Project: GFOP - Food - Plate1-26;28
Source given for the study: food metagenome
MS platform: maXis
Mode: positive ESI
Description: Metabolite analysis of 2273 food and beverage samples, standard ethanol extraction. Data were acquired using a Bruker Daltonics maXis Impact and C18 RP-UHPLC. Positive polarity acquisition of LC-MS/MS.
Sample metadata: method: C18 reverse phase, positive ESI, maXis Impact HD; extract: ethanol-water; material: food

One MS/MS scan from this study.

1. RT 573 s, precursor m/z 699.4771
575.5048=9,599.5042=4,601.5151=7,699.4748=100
Tentatively the lipid PA 36:4 (C39H69O8P, [M+H]+). The selected precursor is its M+2 isotope peak. Estimated probability 0.60.
